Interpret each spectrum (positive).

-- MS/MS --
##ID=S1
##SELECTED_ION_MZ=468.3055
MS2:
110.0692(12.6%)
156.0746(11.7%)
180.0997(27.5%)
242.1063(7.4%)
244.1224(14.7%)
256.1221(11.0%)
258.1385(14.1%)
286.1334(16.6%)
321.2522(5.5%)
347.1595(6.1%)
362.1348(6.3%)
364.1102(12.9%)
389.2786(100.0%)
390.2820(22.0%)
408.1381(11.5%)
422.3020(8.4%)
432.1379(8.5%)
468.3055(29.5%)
Ion formula probably C24H42N3O6+. This scan alone may not settle the call. Confidence 0.78. Observed at 4.0 min.

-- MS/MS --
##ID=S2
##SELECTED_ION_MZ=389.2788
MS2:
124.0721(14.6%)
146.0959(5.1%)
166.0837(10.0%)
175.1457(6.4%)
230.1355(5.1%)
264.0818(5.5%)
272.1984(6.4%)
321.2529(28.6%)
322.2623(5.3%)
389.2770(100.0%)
Ion formula probably C23H37N2O3+. This scan alone may not settle the call. Observed at 4.0 min.

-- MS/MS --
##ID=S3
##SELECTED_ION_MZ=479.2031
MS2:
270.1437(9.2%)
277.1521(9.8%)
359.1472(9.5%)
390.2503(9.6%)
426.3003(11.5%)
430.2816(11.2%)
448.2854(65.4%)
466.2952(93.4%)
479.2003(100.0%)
Ion formula probably C28H32ClN2O3+. This scan alone may not settle the call. Much of the strong signal is not assigned to this ion. Observed at 4.3 min.

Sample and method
Organism: Homo sapiens
MS platform: maXis
Preparation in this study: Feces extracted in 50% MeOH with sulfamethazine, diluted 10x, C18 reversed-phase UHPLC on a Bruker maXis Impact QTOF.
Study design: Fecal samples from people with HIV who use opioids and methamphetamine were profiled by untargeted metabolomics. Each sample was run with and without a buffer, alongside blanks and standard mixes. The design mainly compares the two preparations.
Method: C18 RP-UHPLC, Bruker maXis Impact
Treatment: no buffer
Extract: 50% methanol
Material: feces
Clinical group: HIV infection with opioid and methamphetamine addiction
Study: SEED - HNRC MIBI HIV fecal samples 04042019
Keywords: CMI, SEED, HIV, fecal, Human
Accession: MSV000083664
